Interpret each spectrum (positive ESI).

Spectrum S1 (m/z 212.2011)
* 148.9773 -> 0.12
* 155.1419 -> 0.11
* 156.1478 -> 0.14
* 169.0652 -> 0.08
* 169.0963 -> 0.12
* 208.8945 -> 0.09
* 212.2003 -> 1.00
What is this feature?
Best ion formula, uncertain: C13H26NO+. A better scan would help confirm this. Retention time: 4.0 min.

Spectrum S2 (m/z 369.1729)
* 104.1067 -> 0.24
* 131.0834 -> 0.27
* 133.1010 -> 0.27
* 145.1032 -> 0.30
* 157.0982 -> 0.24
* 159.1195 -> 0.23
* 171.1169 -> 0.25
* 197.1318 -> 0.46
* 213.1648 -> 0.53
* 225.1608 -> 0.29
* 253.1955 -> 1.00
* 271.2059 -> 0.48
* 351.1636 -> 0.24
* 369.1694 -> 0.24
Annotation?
Composition C19H29O5S+; not identified further. Retention time: 4.0 min.

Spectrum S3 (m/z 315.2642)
* 85.0179 -> 0.03
* 94.0313 -> 0.03
* 99.0677 -> 0.03
* 133.1066 -> 0.04
* 155.1357 -> 0.04
* 212.2000 -> 1.00 "C13H26NO+ loss of C4H9NO2"
* 213.2028 -> 0.13
* 255.1588 -> 0.04
* 257.2263 -> 0.04
* 265.0332 -> 0.03
* 272.2038 -> 0.04
* 281.1840 -> 0.04
* 285.1551 -> 0.04
* 315.2652 -> 0.13 "C17H35N2O3+ precursor"
What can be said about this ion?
Composition C17H35N2O3+; not identified further. A better scan would help confirm this. Confidence 0.95. Retention time: 4.1 min.
Chance of each structure for C17H34N2O3 [M+H]+: 2-[3-(decanoylamino)propyl-dimethylazaniumyl]acetate, CCCCCCCCCC(=O)NCCC[N+](C)(C)CC(=O)[O-] (0.48); other (0.52)

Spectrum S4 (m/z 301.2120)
* 101.0713 -> 0.26 "C4H9N2O+"
* 129.0668 -> 1.00 "C5H9N2O2+ loss of C10H20O2"
* 130.0498 -> 0.84 "C5H8NO3+ loss of C10H21NO"
* 131.0534 -> 0.18
* 131.0683 -> 0.20
* 137.1322 -> 0.41 "C10H17+ loss of C5H12N2O4"
* 147.0769 -> 0.66 "C5H11N2O3+ loss of C10H18O"
* 148.8289 -> 0.19
* 179.0319 -> 0.26
* 221.1136 -> 0.21
* 283.2018 -> 0.32 "C15H27N2O3+ loss of H2O"
* 284.1878 -> 0.41 "C15H26NO4+ loss of NH3"
* 293.1876 -> 0.20
* 301.2124 -> 0.75 "C15H29N2O4+ precursor"
Best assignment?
Likely Gln-C10:0, CCCCCCCCCC(=O)NC(CCC(N)=O)C(=O)O or a close isomer (C15H28N2O4, [M+H]+). Class: Carboxylic acids and derivatives. Confidence 0.74. Retention time: 4.1 min.
Chance of each structure for C15H28N2O4 [M+H]+: Gln-C10:0, CCCCCCCCCC(=O)NC(CCC(N)=O)C(=O)O (0.31); other (0.69)

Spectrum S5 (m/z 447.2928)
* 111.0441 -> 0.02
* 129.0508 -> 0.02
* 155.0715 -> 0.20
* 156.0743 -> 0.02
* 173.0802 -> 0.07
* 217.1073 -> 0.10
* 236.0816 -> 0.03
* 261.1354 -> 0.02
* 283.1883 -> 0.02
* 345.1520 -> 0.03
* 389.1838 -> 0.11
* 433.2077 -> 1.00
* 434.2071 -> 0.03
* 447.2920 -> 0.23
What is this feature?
Best ion formula, uncertain: C21H44NaO8+. Another ion of the same compound would help confirm this. Some main peaks are unassigned, so the spectrum may be mixed. Retention time: 4.1 min.

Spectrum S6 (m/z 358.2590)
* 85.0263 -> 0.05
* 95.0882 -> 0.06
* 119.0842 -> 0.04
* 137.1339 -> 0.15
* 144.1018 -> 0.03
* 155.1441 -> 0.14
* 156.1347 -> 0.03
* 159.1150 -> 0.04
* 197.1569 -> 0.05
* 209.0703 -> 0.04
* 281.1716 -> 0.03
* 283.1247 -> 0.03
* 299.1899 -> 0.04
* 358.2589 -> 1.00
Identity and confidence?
Composition C19H36NO5+; not identified further. A better scan would help confirm this. Retention time: 4.1 min.

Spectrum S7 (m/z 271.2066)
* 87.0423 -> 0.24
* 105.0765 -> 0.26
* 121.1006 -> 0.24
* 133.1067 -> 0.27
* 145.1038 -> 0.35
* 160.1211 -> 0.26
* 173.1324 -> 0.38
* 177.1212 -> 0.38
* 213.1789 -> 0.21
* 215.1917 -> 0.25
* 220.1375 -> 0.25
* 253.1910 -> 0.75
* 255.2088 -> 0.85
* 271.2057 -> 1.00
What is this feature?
Best ion formula, uncertain: C19H27O+. Some main peaks are unassigned, so the spectrum may be mixed. Retention time: 4.1 min.

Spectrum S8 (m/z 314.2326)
* 85.0278 -> 0.08 "C4H5O2+"
* 95.0852 -> 0.04 "C7H11+"
* 125.0909 -> 0.04
* 153.1250 -> 0.13
* 154.1326 -> 0.04
* 171.1384 -> 0.09 "C10H19O2+ loss of C7H13NO2"
* 213.1983 -> 0.06
* 255.1586 -> 0.38 "C14H23O4+ loss of C3H9N"
* 255.2137 -> 0.05
* 256.1635 -> 0.04
* 271.1561 -> 0.05
* 273.2269 -> 0.04
* 312.3621 -> 0.06
* 314.2328 -> 1.00 "C17H32NO4+ precursor"
Which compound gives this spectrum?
Best ion formula, uncertain: C17H32NO4+. A better scan would help confirm this. Confidence 0.85. Retention time: 4.1 min.

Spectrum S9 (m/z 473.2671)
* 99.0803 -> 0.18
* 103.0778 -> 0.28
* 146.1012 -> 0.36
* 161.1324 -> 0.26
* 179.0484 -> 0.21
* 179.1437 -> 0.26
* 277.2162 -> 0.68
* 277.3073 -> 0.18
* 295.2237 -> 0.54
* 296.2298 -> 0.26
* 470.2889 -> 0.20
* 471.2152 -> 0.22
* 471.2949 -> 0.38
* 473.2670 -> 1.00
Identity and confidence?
Unassigned. Retention time: 4.2 min.

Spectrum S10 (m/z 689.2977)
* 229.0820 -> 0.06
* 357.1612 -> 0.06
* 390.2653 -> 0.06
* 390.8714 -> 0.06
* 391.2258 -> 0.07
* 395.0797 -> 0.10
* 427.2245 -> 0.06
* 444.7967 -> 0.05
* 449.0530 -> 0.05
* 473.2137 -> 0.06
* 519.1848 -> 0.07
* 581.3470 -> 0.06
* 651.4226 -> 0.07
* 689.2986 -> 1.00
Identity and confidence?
Best ion formula, uncertain: C30H50NaO16+. Another ion of the same compound would help confirm this. Retention time: 4.2 min.

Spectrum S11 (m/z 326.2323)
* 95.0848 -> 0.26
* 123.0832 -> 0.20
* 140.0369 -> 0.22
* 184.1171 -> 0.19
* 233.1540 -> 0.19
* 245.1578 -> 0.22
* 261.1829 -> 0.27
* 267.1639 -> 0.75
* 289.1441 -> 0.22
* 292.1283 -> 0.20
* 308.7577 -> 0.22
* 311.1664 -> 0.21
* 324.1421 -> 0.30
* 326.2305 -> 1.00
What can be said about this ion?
Best ion formula, uncertain: C18H32NO4+. A better scan would help confirm this. Some main peaks are unassigned, so the spectrum may be mixed. Retention time: 4.2 min.

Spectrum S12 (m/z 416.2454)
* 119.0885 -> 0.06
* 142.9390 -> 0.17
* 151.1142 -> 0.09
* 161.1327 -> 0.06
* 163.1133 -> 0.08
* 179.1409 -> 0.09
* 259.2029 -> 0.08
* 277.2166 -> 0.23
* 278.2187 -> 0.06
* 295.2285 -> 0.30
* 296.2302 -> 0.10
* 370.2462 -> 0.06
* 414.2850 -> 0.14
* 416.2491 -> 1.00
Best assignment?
Composition C21H38NO5S+; not identified further. A better scan would help confirm this. Retention time: 4.2 min.

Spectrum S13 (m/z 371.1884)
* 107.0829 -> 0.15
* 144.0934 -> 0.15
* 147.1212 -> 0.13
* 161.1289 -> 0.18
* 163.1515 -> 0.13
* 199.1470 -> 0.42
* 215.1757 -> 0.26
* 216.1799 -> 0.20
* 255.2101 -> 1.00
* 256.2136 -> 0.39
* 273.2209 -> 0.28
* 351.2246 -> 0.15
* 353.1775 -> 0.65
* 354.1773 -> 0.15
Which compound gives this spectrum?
Composition C19H31O5S+; not identified further. Some main peaks are unassigned, so the spectrum may be mixed. Retention time: 4.2 min.

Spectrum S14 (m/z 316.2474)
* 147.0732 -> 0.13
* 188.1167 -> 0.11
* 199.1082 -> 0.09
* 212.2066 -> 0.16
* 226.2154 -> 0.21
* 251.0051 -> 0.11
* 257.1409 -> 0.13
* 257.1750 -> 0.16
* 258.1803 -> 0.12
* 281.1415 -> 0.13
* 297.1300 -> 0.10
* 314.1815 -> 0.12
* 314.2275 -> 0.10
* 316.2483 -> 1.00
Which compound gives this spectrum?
Best ion formula, uncertain: C17H34NO4+. Retention time: 4.2 min.

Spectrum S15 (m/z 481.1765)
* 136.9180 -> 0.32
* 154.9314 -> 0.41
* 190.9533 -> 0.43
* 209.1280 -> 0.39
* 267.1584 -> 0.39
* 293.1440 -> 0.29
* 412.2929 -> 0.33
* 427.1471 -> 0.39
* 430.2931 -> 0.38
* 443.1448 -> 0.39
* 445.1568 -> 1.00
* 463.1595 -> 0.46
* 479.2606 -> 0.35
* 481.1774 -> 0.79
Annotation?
Neutral losses: 2 H2O to 445.1568, 3 H2O to 427.1471. Retention time: 4.3 min.

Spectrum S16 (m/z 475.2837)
* 99.0793 -> 0.06 "C6H11O+"
* 135.1181 -> 0.06 "C10H15+"
* 147.1172 -> 0.09 "C11H15+"
* 162.0223 -> 0.20 "C5H8NO3S+"
* 163.1109 -> 0.07 "C11H15O+"
* 179.0469 -> 0.07
* 243.2088 -> 0.06
* 261.2220 -> 0.20
* 279.2318 -> 0.32 "C18H31O2+ loss of C5H12N2O4S"
* 280.2369 -> 0.17
* 297.2425 -> 0.47 "C18H33O3+ loss of C5H10N2O3S"
* 298.2487 -> 0.13
* 458.2549 -> 0.20 "C23H40NO6S+ loss of NH3"
* 475.2838 -> 1.00 "C23H43N2O6S+ precursor"
Which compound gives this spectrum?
Best ion formula, uncertain: C23H43N2O6S+. A better scan would help confirm this. Confidence 0.72. Retention time: 4.3 min.

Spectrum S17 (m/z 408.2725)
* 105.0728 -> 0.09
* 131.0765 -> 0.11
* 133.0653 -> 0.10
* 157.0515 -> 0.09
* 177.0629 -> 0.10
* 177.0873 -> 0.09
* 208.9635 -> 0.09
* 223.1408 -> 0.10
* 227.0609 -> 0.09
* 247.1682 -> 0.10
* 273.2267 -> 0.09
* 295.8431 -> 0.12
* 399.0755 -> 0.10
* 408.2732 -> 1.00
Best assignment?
Best ion formula, uncertain: C23H38NO5+. A better scan would help confirm this. Retention time: 4.3 min.

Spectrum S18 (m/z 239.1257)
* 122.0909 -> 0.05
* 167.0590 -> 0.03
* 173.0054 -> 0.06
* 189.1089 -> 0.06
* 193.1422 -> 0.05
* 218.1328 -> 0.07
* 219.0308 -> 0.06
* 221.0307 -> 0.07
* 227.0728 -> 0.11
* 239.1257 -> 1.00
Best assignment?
Composition C11H20NaO4+; not identified further. Another ion of the same compound would help confirm this. Retention time: 4.3 min.

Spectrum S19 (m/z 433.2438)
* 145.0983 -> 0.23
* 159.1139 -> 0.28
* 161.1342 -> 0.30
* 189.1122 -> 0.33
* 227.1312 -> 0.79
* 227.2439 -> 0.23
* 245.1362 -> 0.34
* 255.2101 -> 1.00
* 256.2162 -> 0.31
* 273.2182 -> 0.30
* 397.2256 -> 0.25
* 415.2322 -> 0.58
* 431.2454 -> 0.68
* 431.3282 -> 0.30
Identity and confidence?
Composition C21H37O9+; not identified further. A better scan would help confirm this. Some main peaks are unassigned, so the spectrum may be mixed. Retention time: 4.3 min.

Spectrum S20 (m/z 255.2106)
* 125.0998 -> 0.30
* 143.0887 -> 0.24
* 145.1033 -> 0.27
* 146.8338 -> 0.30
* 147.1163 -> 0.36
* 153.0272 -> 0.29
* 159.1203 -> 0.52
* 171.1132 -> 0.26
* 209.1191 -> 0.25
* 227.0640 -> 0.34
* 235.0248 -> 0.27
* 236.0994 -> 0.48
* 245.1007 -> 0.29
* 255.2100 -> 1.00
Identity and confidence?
Best ion formula, uncertain: C19H27+. Another ion of the same compound would help confirm this. Some main peaks are unassigned, so the spectrum may be mixed. Retention time: 4.3 min.

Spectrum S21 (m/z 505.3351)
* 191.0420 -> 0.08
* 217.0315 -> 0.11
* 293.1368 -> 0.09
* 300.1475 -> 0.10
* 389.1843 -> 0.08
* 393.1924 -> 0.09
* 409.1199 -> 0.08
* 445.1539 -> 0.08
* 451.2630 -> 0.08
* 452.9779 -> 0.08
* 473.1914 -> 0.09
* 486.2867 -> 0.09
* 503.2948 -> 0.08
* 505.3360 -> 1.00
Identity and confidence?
Best ion formula, uncertain: C24H50NaO9+. Another ion of the same compound would help confirm this. Retention time: 4.4 min.

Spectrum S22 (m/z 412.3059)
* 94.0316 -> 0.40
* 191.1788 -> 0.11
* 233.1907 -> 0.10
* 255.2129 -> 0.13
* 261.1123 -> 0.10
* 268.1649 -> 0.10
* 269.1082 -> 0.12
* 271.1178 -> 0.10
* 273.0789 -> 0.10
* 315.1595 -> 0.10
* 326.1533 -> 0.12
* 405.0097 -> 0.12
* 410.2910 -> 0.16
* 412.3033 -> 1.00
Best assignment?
Best ion formula, uncertain: C23H42NO5+. A better scan would help confirm this. Retention time: 4.4 min.

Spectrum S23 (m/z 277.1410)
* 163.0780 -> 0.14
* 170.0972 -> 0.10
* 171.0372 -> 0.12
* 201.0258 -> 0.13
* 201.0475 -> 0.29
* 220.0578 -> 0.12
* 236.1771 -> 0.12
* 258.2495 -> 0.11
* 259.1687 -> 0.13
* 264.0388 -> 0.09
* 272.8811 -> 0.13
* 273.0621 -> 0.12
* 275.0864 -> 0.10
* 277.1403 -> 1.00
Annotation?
Best ion formula, uncertain: C14H22NaO4+. Another ion of the same compound would help confirm this. Some main peaks are unassigned, so the spectrum may be mixed. Retention time: 4.5 min.

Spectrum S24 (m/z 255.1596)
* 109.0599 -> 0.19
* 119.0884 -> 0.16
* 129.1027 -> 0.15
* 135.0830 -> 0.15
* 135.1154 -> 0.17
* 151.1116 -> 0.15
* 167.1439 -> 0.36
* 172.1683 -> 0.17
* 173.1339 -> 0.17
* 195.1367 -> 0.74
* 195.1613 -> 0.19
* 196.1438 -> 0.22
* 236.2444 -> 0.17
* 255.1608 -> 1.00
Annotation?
Neutral losses: C2H4O2 to 195.1367. Ranked ion formulas (unconfirmed): C14H23O4+ (score 0.47, explains 45%). Retention time: 4.5 min.

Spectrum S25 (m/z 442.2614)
* 101.0598 -> 0.16 "C5H9O2+"
* 142.9389 -> 0.27
* 151.1557 -> 0.16
* 167.0848 -> 0.15 "C13H11+"
* 168.0567 -> 0.16
* 171.1140 -> 0.16
* 189.1299 -> 0.26 "C10H21OS+"
* 197.1258 -> 0.18
* 229.1934 -> 0.16 "C17H25+"
* 285.2155 -> 0.23
* 303.2298 -> 0.20 "C20H31O2+ loss of C3H9NO3S"
* 313.0837 -> 0.15
* 321.2439 -> 0.32
* 442.2655 -> 1.00 "C23H40NO5S+ precursor"
What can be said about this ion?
C23H40NO5S+; most likely C23H39NO5S as [M+H]+. No structure assigned. A better scan would help confirm this. Confidence 0.79. Retention time: 4.5 min.

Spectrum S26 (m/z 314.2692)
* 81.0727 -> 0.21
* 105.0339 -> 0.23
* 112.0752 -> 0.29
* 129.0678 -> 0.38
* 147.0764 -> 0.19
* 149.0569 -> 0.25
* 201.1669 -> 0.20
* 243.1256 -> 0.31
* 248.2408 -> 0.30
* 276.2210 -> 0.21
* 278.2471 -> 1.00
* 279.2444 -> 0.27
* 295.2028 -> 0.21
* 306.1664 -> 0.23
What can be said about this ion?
Best ion formula, uncertain: C18H36NO3+. Some main peaks are unassigned, so the spectrum may be mixed. Retention time: 4.5 min.

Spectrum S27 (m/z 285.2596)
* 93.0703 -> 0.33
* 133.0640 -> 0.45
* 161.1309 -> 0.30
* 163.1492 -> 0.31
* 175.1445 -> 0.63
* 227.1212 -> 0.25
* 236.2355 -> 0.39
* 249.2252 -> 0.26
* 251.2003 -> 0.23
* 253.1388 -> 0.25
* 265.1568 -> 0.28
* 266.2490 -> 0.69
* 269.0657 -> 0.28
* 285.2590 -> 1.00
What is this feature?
Best ion formula, uncertain: C21H33+. A better scan would help confirm this. Some main peaks are unassigned, so the spectrum may be mixed. Retention time: 4.5 min.

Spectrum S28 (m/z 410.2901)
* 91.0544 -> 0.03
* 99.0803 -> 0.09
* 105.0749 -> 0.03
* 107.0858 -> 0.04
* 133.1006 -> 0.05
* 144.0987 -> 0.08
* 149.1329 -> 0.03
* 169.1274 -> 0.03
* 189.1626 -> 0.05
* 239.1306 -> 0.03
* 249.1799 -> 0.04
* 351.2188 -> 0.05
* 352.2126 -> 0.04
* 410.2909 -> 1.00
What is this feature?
Best ion formula, uncertain: C23H40NO5+. Retention time: 4.5 min.

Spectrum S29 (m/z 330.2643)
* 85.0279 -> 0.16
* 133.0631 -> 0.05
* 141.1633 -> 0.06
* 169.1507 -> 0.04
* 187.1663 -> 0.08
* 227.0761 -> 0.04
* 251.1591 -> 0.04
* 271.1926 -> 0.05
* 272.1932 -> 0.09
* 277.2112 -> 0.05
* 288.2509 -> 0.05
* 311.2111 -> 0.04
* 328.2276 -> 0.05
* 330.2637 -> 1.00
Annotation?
Best ion formula, uncertain: C18H36NO4+. A better scan would help confirm this. Retention time: 4.5 min.

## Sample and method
Species: Homo sapiens
Instrument: maXis
Preparation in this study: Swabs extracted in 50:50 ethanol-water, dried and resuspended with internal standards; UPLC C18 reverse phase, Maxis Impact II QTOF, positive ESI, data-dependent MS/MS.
This injection: time: Week 7; material: skin swab, armpit; clinical group: healthy; method: reverse phase C18, positive ESI, Maxis Impact II
Dataset: Lululemon clothes study
